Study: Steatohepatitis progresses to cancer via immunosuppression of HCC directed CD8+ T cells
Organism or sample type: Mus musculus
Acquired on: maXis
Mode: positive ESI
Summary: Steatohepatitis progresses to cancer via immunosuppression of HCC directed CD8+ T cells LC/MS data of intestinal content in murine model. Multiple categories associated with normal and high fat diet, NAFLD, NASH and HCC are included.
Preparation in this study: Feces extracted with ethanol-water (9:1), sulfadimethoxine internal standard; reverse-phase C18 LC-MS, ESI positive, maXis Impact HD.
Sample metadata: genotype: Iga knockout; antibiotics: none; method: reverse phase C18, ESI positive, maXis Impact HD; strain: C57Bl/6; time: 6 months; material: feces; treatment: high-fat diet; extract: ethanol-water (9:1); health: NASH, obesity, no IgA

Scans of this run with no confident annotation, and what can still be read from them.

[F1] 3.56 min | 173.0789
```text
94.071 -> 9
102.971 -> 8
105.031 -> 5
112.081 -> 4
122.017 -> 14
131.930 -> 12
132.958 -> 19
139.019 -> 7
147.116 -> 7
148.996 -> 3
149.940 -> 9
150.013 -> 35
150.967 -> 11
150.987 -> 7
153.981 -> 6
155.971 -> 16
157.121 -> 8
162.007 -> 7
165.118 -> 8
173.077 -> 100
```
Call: Tentative composition C6H14NaO4+. The call may need more than this one scan.

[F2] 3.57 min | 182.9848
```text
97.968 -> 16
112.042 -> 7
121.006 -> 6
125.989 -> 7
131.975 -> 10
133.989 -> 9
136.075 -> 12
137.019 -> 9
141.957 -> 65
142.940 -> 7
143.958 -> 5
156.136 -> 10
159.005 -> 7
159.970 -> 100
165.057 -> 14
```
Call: Reads as inorganic or metal-containing ion. Estimated probability 0.80.

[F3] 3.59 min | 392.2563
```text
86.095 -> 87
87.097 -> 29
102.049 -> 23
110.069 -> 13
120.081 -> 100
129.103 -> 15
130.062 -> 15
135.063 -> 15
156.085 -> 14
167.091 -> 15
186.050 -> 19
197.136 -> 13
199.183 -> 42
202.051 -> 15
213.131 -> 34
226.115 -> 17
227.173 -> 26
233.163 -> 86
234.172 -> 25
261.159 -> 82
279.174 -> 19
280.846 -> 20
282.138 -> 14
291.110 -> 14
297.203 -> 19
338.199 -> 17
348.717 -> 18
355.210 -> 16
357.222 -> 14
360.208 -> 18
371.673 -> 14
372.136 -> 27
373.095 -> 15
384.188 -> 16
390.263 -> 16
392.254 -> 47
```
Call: The ion is C21H34N3O4+. A better scan would help confirm this.

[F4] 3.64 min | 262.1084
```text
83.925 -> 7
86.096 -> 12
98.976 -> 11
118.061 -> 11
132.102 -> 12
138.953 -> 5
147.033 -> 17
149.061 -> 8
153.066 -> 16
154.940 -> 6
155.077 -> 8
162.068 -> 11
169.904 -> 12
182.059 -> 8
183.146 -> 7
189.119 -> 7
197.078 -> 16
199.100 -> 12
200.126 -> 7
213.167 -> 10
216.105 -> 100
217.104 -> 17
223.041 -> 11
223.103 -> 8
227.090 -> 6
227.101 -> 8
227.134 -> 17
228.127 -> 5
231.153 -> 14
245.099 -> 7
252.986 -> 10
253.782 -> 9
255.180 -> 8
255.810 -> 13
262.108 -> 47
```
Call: The ion is C14H16NO4+. A better scan would help confirm this.

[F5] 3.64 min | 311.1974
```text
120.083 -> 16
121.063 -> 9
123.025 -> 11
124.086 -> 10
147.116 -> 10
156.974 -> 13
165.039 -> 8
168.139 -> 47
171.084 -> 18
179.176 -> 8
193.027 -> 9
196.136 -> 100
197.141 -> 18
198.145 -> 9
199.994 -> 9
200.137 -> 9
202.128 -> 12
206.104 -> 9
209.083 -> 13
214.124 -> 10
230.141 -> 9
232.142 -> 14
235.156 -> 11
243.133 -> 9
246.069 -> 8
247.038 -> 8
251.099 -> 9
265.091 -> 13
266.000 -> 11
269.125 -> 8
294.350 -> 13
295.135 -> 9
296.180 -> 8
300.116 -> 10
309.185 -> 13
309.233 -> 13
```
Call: Tentative composition C16H27N2O4+. A better scan would help confirm this. Some main peaks are unassigned, so the spectrum may be mixed.

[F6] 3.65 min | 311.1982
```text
84.078 -> 6
86.095 -> 9 "C5H12N+"
120.080 -> 6 "C8H10N+"
125.066 -> 6
133.976 -> 6
135.113 -> 8 "C5H15N2O2+"
149.136 -> 5
151.118 -> 6
158.000 -> 7
165.969 -> 6
167.031 -> 8
168.139 -> 32
169.133 -> 5 "C9H17N2O+"
180.132 -> 5
185.972 -> 7
195.017 -> 5
196.133 -> 100 "C11H18NO2+"
197.138 -> 23
199.116 -> 5
207.096 -> 7
210.137 -> 7
211.112 -> 6 "C15H15O+"
213.125 -> 8
226.077 -> 5
230.082 -> 6
245.090 -> 6
245.236 -> 7
247.778 -> 7
250.160 -> 5
251.124 -> 6
274.137 -> 11
276.097 -> 6
292.111 -> 11
305.080 -> 5
306.163 -> 5
308.144 -> 10
```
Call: C16H27N2O4+; most likely C16H26N2O4 as [M+H]+. No structure assigned. A better scan would help confirm this. Estimated probability 0.70.

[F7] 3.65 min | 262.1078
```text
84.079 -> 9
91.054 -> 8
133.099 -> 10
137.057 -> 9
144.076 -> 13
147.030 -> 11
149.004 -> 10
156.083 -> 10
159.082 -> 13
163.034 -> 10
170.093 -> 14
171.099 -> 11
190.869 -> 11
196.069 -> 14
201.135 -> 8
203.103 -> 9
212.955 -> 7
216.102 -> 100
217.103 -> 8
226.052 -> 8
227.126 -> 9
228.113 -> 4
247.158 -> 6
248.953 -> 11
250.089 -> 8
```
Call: The ion is C14H16NO4+.

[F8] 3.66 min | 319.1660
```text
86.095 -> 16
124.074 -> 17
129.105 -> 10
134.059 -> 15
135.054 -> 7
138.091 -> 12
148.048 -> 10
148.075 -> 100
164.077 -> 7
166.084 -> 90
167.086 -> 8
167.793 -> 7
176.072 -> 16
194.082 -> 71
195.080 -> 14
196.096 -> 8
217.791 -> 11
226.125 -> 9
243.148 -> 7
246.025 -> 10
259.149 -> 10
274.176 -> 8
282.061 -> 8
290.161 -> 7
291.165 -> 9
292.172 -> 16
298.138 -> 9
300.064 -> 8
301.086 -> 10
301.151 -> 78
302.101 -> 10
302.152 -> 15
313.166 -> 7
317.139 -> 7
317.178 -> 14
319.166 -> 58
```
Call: The ion is C17H23N2O4+. A better scan would help confirm this.

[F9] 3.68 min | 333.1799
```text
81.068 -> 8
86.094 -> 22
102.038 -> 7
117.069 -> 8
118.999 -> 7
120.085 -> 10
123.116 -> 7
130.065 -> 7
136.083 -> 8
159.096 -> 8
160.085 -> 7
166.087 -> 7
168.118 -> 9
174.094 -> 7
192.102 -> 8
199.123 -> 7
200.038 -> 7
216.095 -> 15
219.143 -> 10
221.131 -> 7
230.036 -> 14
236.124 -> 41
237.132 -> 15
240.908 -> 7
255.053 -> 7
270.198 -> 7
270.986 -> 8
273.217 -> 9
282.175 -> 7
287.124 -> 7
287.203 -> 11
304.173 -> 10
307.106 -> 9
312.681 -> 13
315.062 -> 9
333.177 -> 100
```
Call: Tentative composition C16H26N2NaO4+. A better scan would help confirm this.

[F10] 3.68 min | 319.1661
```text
80.062 -> 6
120.080 -> 10 "C8H10N+"
131.063 -> 6
131.088 -> 5
132.081 -> 12 "C9H10N+"
134.055 -> 6
135.067 -> 6
136.077 -> 7
137.082 -> 6
145.100 -> 6 "C11H13+"
146.097 -> 5 "C10H12N+"
148.075 -> 100 "C9H10NO+"
149.079 -> 13
166.088 -> 80
167.088 -> 8
176.071 -> 16
178.084 -> 7
194.080 -> 60 "C10H12NO3+"
195.086 -> 10
232.156 -> 5
258.115 -> 7
259.142 -> 7 "C15H19N2O2+"
265.153 -> 5 "C14H21N2O3+"
273.127 -> 9
273.160 -> 24 "C16H21N2O2+"
288.118 -> 7
291.170 -> 37 "C16H23N2O3+"
292.180 -> 11
297.678 -> 7
300.994 -> 5
301.108 -> 7
301.157 -> 80
302.155 -> 6
304.121 -> 6
305.190 -> 5
319.164 -> 82 "precursor"
```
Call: The ion is C17H23N2O4+. A better scan would help confirm this. Estimated probability 0.90.

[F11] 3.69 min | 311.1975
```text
87.096 -> 7
97.065 -> 8 "C6H9O+"
121.097 -> 11 "C4H13N2O2+"
123.039 -> 9 "C2H7N2O4+"
145.068 -> 12
150.061 -> 8
168.137 -> 52 "C10H18NO+"
169.012 -> 9
173.059 -> 8
176.964 -> 10
180.084 -> 7
194.096 -> 8 "C14H12N+"
196.132 -> 100 "C11H18NO2+"
197.135 -> 24
199.179 -> 8 "C11H23N2O+"
201.126 -> 8 "C14H17O+"
203.086 -> 12
209.093 -> 15
210.129 -> 7
211.171 -> 10
235.148 -> 8
239.919 -> 7
243.113 -> 8
245.075 -> 9
246.133 -> 9
246.970 -> 14
278.155 -> 10
293.203 -> 7
294.105 -> 10
294.147 -> 7
298.205 -> 9
303.002 -> 7
303.170 -> 8
308.174 -> 8
309.162 -> 9
311.201 -> 24
```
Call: Tentative composition C16H27N2O4+. Estimated probability 0.55.

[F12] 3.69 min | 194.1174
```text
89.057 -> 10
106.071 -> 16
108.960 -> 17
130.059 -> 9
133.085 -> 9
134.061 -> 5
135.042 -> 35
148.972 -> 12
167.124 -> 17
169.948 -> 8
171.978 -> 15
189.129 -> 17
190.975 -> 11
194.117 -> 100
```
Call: Tentative composition C11H16NO2+. A better scan would help confirm this. Some main peaks are unassigned, so the spectrum may be mixed.

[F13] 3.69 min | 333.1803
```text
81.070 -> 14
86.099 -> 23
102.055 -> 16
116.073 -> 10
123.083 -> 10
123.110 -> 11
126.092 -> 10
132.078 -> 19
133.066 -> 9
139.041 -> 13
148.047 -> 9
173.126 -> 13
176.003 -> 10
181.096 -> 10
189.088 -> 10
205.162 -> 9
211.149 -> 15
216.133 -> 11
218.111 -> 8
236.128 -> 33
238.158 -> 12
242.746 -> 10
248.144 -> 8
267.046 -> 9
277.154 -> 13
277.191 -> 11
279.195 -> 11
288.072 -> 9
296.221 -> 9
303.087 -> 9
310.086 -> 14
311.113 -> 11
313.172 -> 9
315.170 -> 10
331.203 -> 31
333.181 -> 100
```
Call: Neutral losses: HF to 313.172. Fragments with one fitting formula: 102.055 C4H8NO2+, 81.070 C6H9+. No confident formula. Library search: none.

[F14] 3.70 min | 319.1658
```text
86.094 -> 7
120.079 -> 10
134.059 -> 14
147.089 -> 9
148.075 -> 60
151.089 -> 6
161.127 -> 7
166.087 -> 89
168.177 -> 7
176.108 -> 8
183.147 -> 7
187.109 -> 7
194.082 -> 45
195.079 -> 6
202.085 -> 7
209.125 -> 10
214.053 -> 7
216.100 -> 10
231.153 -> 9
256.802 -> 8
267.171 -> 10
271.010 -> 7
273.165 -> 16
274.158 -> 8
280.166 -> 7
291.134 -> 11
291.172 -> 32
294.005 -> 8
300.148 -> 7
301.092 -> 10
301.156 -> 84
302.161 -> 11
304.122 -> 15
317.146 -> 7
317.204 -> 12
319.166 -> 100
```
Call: Tentative composition C17H23N2O4+.

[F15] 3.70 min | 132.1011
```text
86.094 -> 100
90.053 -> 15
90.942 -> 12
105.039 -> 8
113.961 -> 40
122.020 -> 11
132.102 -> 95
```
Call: Neutral losses: C3H6 to 90.053, CH2O2 to 86.094. No confident formula. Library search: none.
